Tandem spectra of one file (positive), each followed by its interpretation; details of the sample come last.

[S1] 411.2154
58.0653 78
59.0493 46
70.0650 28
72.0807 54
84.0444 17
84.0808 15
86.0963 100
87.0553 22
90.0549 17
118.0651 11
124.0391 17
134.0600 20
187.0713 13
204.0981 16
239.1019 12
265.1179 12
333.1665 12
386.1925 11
By mass alone: 124.0391 C6H6NO2+, 118.0651 C8H8N+, 90.0549 C3H8NO2+, 87.0553 C3H7N2O+, 86.0963 C5H12N+, 84.0808 C5H10N+, 84.0444 C4H6NO+, 72.0807 C4H10N+, 70.0650 C4H8N+, 59.0493 C3H7O+, 58.0653 C3H8N+. Ranked ion formulas (unconfirmed): C17H35N2O7S+ 0.10. RT 3.1 min.

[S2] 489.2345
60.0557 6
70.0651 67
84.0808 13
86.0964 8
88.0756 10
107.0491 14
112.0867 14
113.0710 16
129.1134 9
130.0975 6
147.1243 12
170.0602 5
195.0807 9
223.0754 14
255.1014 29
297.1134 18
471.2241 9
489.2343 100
Ion C24H33N4O7+, likely [M+H]+ of C24H32N4O7; structure open. (p = 0.85). RT 4.0 min.
Peak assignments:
70.0651 = C4H8N+
84.0808 = C5H10N+
86.0964 = C5H12N+
88.0756 = C4H10NO+
107.0491 = C7H7O+
112.0867 = C5H10N3+
113.0710 = C5H9N2O+
129.1134 = C5H13N4+
130.0975 = C5H12N3O+
147.1243 = C5H15N4O+
170.0602 = C11H8NO+
195.0807 = C14H11O+
223.0754 = C15H11O2+
255.1014 = C16H15O3+
471.2241 = C24H31N4O6+ loss of H2O
489.2343 = C24H33N4O7+ (precursor)

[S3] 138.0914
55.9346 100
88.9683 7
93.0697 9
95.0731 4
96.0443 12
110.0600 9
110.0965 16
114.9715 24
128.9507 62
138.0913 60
Ion C8H12NO+, likely [M+H]+ of C8H11NO; structure open. Some main peaks are unassigned, so the spectrum may be mixed. RT 2.8 min.

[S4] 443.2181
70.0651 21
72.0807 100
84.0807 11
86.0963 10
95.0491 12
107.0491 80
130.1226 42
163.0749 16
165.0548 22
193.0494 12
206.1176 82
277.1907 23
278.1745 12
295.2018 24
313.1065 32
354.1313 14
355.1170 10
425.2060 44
Ranked ion formulas (unconfirmed): C24H31N2O6+ 0.84. Under C24H31N2O6+: main product ions: 425.2060 C24H29N2O5+, 355.1170 C20H19O6+, 313.1065 C18H17O5+, 295.2018 C16H27N2O3+, 278.1745 C16H24NO3+, 277.1907 C16H25N2O2+, 206.1176 C12H16NO2+, 193.0494 C10H9O4+, 165.0548 C9H9O3+, 163.0749 C10H11O2+, 130.1226 C7H16NO+, 107.0491 C7H7O+, 95.0491 C6H7O+, 86.0963 C5H12N+, 84.0807 C5H10N+, 72.0807 C4H10N+, 70.0651 C4H8N+. RT 4.4 min.

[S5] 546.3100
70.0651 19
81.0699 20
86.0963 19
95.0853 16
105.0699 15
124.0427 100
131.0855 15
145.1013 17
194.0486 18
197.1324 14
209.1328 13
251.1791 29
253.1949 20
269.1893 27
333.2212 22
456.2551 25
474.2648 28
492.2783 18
Neutral losses: 3 H2O to 492.2783. Ranked ion formulas (unconfirmed): C27H48NO8S+ 0.60. If right, neutral C27H47NO8S, [M+H]+. Under C27H48NO8S+: assigned ions: 492.2783 C27H42NO5S+, 456.2551 C27H38NO3S+, 333.2212 C24H29O+, 269.1893 C19H25O+, 253.1949 C19H25+, 251.1791 C19H23+, 209.1328 C16H17+, 197.1324 C15H17+, 194.0486 C6H12NO4S+, 145.1013 C11H13+, 131.0855 C10H11+, 124.0427 C3H10NO2S+, 105.0699 C8H9+, 95.0853 C7H11+, 86.0963 C5H12N+, 81.0699 C6H9+, 70.0651 C4H8N+. RT 4.4 min.

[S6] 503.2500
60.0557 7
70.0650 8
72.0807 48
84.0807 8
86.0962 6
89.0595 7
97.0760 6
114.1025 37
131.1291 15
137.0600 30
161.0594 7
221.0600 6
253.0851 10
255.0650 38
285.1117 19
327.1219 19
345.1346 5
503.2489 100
Ion C25H35N4O7+, likely [M+H]+ of C25H34N4O7; structure open. This scan alone may not settle the call. (p = 0.89). RT 4.2 min.
Peak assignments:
70.0650 = C4H8N+
72.0807 = C4H10N+
84.0807 = C5H10N+
86.0962 = C5H12N+
97.0760 = C5H9N2+
114.1025 = C5H12N3+
131.1291 = C5H15N4+
137.0600 = C8H9O2+
161.0594 = C10H9O2+
221.0600 = C15H9O2+
253.0851 = C16H13O3+
255.0650 = C15H11O4+
285.1117 = C17H17O4+
327.1219 = C19H19O5+ loss of C6H16N4O2
345.1346 = C22H19NO3+•
503.2489 = C25H35N4O7+ (precursor)

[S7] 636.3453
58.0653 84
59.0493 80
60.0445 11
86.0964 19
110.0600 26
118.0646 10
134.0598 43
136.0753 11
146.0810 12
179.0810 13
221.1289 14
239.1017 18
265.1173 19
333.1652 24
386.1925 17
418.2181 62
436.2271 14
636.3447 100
By mass alone: 146.0810 C6H12NO3+, 136.0753 C8H10NO+, 118.0646 C8H8N+, 110.0600 C6H8NO+, 86.0964 C5H12N+, 60.0445 C2H6NO+, 59.0493 C3H7O+, 58.0653 C3H8N+. RT 3.0 min.

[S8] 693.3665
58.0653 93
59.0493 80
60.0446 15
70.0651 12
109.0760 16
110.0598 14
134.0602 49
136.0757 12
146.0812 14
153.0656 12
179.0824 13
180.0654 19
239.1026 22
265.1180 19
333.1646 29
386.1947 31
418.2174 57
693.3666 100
By mass alone: 153.0656 C7H9N2O2+, 146.0812 C6H12NO3+, 136.0757 C8H10NO+, 110.0598 C6H8NO+, 109.0760 C6H9N2+, 70.0651 C4H8N+, 60.0446 C2H6NO+, 59.0493 C3H7O+, 58.0653 C3H8N+. RT 3.2 min.

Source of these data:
Species: Mus musculus
Acquired on: Q Exactive
Extract: 70% methanol
Genotype: Baat knockout
Material: feces
Dataset: BAAT knockout mouse metabolome
Tags: Mouse, bile acid, BAAT
